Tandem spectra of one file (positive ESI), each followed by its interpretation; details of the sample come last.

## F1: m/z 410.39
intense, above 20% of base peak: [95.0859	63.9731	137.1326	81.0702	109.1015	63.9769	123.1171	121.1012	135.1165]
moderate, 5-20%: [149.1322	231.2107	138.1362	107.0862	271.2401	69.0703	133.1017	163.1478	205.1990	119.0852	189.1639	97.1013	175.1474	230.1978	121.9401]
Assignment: Low-mass fragments fit 163.1478 C12H19+, 149.1322 C11H17+, 137.1326 C10H17+, 123.1171 C9H15+, 119.0852 C9H11+, 109.1015 C8H13+, 107.0862 C8H11+, 97.1013 C7H13+, 95.0859 C7H11+, 81.0702 C6H9+, 69.0703 C5H9+. tR 41 s.

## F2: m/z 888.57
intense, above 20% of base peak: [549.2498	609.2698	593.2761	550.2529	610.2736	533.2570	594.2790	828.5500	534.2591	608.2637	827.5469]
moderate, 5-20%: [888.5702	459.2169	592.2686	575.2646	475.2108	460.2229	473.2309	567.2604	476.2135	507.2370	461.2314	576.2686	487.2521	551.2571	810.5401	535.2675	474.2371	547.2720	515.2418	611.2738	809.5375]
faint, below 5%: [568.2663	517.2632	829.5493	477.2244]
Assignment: Ion C55H75N4O6+, likely [M+H]+ of C55H74N4O6; structure open. The selected precursor is its M+1 isotope peak. (p = 0.85). tR 49 s.

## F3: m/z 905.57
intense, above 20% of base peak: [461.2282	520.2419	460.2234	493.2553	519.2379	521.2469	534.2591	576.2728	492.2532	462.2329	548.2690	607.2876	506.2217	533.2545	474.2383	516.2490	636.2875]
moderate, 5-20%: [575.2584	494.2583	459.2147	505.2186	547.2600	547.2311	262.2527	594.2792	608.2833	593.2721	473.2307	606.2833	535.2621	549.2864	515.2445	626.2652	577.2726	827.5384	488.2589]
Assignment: Ion C55H75N4O7+, likely [M+H]+ of C55H74N4O7; structure open. Class: Tetrapyrroles and derivatives. The selected precursor is its M+2 isotope peak. (p = 0.82). tR 50 s.

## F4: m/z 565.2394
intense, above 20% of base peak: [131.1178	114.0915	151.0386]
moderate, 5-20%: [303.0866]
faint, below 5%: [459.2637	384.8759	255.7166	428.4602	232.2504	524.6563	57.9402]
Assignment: Low-mass fragments fit 131.1178 C6H15N2O+, 114.0915 C6H12NO+. tR 70 s.

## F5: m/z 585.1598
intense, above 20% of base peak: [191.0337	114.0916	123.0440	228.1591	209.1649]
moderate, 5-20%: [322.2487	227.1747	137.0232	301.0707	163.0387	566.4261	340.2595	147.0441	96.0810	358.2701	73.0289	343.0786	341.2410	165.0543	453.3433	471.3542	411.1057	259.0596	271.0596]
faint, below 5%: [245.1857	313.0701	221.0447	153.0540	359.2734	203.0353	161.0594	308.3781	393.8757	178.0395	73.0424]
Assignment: Low-mass fragments fit 123.0440 C7H7O2+, 114.0916 C6H12NO+, 96.0810 C6H10N+, 73.0289 C3H5O2+. tR 120 s.

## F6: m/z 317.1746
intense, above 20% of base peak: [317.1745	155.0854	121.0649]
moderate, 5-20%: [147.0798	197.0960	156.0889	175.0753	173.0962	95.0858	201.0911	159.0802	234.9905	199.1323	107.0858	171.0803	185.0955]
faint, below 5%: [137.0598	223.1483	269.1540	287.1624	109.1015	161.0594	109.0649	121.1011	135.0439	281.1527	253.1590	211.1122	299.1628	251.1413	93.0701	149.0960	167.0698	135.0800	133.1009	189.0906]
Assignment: Low-mass fragments fit 155.0854 C12H11+, 121.0649 C8H9O+, 107.0858 C8H11+, 95.0858 C7H11+. tR 120 s.

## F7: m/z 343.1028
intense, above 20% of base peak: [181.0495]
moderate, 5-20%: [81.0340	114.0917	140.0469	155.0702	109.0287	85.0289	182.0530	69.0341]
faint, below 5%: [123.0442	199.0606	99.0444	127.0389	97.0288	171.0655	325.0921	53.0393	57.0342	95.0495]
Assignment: Low-mass fragments fit 155.0702 C8H11O3+, 114.0917 C6H12NO+, 109.0287 C6H5O2+, 85.0289 C4H5O2+, 81.0340 C5H5O+, 69.0341 C4H5O+. tR 123 s.

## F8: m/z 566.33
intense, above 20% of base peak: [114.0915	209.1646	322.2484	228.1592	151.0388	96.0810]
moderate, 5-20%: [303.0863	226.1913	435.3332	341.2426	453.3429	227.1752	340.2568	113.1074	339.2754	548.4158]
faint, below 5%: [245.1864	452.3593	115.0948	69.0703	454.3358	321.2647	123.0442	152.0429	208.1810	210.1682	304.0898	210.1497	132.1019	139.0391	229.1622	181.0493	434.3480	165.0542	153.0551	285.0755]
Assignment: Low-mass fragments fit 114.0915 C6H12NO+, 113.1074 C6H13N2+, 96.0810 C6H10N+. tR 131 s.

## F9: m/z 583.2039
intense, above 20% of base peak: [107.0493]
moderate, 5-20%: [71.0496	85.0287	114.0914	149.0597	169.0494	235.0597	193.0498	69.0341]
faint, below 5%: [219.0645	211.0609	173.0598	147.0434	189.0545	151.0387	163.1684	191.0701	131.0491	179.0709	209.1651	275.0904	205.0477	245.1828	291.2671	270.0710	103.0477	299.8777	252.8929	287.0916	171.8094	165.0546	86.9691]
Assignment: Low-mass fragments fit 114.0914 C6H12NO+, 107.0493 C7H7O+, 85.0287 C4H5O2+, 71.0496 C4H7O+, 69.0341 C4H5O+. tR 134 s.

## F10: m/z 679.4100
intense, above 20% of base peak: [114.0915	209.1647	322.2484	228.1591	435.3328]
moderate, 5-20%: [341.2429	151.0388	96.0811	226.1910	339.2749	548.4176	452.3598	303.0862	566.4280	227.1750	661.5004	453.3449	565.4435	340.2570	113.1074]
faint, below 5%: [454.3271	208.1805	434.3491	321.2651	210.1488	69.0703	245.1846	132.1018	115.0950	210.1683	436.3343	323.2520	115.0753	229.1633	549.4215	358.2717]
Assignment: Low-mass fragments fit 114.0915 C6H12NO+, 113.1074 C6H13N2+, 96.0811 C6H10N+. tR 142 s.

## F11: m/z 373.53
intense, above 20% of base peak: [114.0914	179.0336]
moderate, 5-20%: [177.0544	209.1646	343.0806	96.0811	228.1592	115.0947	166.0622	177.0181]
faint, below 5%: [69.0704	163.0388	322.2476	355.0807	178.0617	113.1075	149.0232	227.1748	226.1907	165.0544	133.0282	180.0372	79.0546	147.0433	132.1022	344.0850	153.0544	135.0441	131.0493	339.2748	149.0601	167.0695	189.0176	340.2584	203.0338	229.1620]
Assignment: Low-mass fragments fit 114.0914 C6H12NO+, 96.0811 C6H10N+. tR 155 s.

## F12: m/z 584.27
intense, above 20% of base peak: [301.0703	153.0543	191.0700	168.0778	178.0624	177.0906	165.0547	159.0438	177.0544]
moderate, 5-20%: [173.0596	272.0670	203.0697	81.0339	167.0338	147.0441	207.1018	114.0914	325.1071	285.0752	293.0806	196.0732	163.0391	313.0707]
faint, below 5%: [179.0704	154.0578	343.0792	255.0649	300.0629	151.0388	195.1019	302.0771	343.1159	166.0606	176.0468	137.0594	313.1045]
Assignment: Low-mass fragments fit 114.0914 C6H12NO+, 81.0339 C5H5O+. tR 166 s.

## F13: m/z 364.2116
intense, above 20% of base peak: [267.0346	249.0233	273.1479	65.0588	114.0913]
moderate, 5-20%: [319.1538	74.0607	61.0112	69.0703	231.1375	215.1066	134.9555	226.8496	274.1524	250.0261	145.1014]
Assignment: Low-mass fragments fit 114.0913 C6H12NO+, 74.0607 C3H8NO+, 69.0703 C5H9+. tR 177 s.

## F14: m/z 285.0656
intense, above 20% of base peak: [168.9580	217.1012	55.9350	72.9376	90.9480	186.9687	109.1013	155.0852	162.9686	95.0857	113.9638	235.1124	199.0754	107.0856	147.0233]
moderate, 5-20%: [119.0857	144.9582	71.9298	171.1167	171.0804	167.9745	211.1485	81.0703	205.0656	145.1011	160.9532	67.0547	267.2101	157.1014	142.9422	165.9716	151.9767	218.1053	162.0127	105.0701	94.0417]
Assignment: Low-mass fragments fit 155.0852 C12H11+, 119.0857 C9H11+, 109.1013 C8H13+, 107.0856 C8H11+, 105.0701 C8H9+, 95.0857 C7H11+, 81.0703 C6H9+, 67.0547 C5H7+. tR 180 s.

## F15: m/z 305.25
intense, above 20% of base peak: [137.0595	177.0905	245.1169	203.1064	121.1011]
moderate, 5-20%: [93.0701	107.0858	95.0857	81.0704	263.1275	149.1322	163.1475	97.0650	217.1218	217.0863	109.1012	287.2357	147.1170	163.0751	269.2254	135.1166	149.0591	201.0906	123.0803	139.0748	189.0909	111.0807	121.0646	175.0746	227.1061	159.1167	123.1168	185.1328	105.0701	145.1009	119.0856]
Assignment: Low-mass fragments fit 105.0701 C8H9+, 97.0650 C6H9O+, 95.0857 C7H11+, 93.0701 C7H9+, 81.0704 C6H9+. tR 189 s.

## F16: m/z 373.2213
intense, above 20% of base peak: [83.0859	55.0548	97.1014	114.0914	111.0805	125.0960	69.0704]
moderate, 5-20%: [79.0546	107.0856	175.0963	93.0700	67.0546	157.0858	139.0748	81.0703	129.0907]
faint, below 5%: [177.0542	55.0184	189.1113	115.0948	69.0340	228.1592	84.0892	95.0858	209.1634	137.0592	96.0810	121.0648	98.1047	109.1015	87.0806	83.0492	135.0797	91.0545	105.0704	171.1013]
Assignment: Low-mass fragments fit 125.0960 C8H13O+, 114.0914 C6H12NO+, 111.0805 C7H11O+, 107.0856 C8H11+, 97.1014 C7H13+, 93.0700 C7H9+, 83.0859 C6H11+, 81.0703 C6H9+, 79.0546 C6H7+, 69.0704 C5H9+, 67.0546 C5H7+, 55.0548 C4H7+. tR 196 s.

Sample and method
Organism: Euphorbiaceae
Mass spectrometer: Q-Exactive Plus
Preparation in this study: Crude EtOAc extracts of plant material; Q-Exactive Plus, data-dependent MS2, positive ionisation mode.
Sample metadata: extract: ethyl acetate; setting: New Caledonia; material: plant crude extract; method: Q-Exactive Plus, ddMS2, positive mode
Project: New Caledonian Euphorbiaceae part1
Keywords: euphorbiaceae, new-caledonia
